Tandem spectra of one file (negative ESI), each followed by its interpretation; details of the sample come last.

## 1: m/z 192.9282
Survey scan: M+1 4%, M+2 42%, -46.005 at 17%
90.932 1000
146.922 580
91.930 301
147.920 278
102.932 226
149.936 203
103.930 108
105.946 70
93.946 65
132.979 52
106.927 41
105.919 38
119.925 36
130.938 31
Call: Reads as inorganic or metal-containing ion. (p = 0.80). Retention 386 s. Collision energy 21.5.

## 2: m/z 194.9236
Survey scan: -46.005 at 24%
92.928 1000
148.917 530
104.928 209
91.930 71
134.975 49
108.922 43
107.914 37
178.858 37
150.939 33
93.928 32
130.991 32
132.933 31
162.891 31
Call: Reads as inorganic or metal-containing ion. (p = 0.80). Retention 386 s. Collision energy 21.5.

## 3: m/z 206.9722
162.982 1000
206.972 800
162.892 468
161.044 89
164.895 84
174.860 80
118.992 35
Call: Reads as inorganic or metal-containing ion. (p = 0.80). Retention 386 s. Collision energy 21.5.

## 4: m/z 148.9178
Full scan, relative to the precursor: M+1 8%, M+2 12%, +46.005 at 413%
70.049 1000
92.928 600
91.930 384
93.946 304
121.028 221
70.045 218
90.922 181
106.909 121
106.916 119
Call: Reads as inorganic or metal-containing ion. A better scan would help confirm this. (p = 0.78). Retention 386 s. Collision energy 21.5.

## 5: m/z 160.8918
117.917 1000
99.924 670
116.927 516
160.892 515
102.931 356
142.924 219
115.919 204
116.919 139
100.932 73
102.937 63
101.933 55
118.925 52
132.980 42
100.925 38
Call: Reads as inorganic or metal-containing ion. (p = 0.80) The spectrum may be mixed. Retention 387 s. Collision energy 21.5.

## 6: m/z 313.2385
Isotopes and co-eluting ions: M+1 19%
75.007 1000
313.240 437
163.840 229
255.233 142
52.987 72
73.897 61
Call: The ion is C18H33O4-. Some main peaks are unassigned, so the spectrum may be mixed. Retention 387 s. Collision energy 21.5.

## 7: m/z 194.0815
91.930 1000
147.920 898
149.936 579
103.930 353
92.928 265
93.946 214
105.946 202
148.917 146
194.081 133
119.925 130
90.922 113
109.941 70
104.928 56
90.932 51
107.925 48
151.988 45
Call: Reads as inorganic or metal-containing ion. (p = 0.80) The spectrum may be mixed. Retention 387 s. Collision energy 21.5.

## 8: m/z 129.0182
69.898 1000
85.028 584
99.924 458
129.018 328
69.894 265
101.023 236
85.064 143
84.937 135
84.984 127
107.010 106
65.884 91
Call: Reads as inorganic or metal-containing ion. (p = 0.80) The spectrum may be mixed. Retention 388 s. Collision energy 21.5.

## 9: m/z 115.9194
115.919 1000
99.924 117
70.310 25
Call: Reads as inorganic or metal-containing ion. A better scan would help confirm this. (p = 0.78). Retention 389 s. Collision energy 21.5.

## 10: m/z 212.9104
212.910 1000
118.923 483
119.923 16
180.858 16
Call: Reads as inorganic or metal-containing ion. (p = 0.80). Retention 389 s. Collision energy 21.5.

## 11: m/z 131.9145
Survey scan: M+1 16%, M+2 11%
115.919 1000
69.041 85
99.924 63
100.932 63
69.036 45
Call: Reads as inorganic or metal-containing ion. (p = 0.80). Retention 390 s. Collision energy 21.5.

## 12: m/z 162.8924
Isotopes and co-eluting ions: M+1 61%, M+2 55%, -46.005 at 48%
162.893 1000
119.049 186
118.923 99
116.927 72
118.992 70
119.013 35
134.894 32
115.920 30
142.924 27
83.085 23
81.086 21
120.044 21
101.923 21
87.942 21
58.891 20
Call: Reads as inorganic or metal-containing ion. A better scan would help confirm this. (p = 0.78). Retention 390 s. Collision energy 21.5.

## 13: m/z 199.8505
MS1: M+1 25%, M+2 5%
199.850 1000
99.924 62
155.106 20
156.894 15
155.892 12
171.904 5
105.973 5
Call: Reads as inorganic or metal-containing ion. (p = 0.80). Retention 391 s. Collision energy 21.5.

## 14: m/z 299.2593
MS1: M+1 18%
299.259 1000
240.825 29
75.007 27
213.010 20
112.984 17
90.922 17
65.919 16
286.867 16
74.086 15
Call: Likely formula C18H36O3 ([M-H]-, ion C18H35O3-). Retention 391 s. Collision energy 21.5.

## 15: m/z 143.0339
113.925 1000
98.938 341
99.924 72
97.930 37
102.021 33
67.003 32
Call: Reads as inorganic or metal-containing ion. (p = 0.80) The spectrum may be mixed. Retention 391 s. Collision energy 21.5.

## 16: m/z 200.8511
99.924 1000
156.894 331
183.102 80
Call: Reads as inorganic or metal-containing ion. A better scan would help confirm this. (p = 0.78) The spectrum may be mixed. Retention 391 s. Collision energy 21.5.

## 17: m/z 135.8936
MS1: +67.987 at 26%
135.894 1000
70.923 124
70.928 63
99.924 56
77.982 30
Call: Reads as inorganic or metal-containing ion. (p = 0.80). Retention 391 s. Collision energy 21.5.

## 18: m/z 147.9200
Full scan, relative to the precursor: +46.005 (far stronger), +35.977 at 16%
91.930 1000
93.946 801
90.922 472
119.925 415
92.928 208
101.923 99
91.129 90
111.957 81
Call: Reads as inorganic or metal-containing ion. (p = 0.80). Retention 393 s. Collision energy 21.5.

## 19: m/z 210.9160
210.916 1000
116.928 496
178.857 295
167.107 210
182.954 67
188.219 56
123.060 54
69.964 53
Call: Reads as inorganic or metal-containing ion. A better scan would help confirm this. (p = 0.78) The spectrum may be mixed. Retention 393 s. Collision energy 21.5.

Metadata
Organism: Solanum lycopersicum
Instrument: Thermo Q Exactive Plus Orbitrap
Material: roots
Strain: Moneymaker
Extract: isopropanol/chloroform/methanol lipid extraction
Method: C30 reversed phase, negative mode
Treatment: control (no waterlogging)
This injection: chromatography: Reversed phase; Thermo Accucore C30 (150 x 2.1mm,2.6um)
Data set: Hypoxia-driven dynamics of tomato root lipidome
